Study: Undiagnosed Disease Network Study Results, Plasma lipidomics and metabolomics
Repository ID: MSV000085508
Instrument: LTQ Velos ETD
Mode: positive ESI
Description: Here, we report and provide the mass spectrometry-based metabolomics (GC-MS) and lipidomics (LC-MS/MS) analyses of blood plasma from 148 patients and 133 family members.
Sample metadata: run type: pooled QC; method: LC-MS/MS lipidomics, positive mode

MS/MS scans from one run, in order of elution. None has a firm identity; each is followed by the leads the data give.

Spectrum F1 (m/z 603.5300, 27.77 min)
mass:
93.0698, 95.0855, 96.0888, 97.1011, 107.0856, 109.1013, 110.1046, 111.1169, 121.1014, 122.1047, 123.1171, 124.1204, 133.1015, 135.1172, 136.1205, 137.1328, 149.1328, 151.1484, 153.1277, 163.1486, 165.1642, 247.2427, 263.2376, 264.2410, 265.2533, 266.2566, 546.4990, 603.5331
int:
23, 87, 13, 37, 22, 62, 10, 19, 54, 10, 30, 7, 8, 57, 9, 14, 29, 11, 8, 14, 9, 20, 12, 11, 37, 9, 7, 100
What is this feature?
Ranked ion formulas (unconfirmed): C34H71N2O6+, score 0.68. Under C34H71N2O6+: fragment formulas: 265.2533 C18H33O+, 263.2376 C18H31O+, 247.2427 C18H31+, 165.1642 C12H21+, 163.1486 C12H19+, 153.1277 C10H17O+, 151.1484 C11H19+, 149.1328 C11H17+, 137.1328 C10H17+, 135.1172 C10H15+, 133.1015 C10H13+, 123.1171 C9H15+, 121.1014 C9H13+, 111.1169 C8H15+, 109.1013 C8H13+, 107.0856 C8H11+, 97.1011 C7H13+, 95.0855 C7H11+, 93.0698 C7H9+. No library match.

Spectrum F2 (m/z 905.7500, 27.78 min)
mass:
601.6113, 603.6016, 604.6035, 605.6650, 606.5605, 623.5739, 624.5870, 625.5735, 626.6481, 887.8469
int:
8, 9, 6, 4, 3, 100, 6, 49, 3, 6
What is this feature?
Ion formula probably C57H100NaO6+.

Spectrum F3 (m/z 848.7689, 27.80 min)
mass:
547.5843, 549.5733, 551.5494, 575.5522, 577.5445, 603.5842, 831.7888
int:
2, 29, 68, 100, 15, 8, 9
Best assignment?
Ion formula C53H102NO6+; adduct and structure open. A better scan would help confirm this.
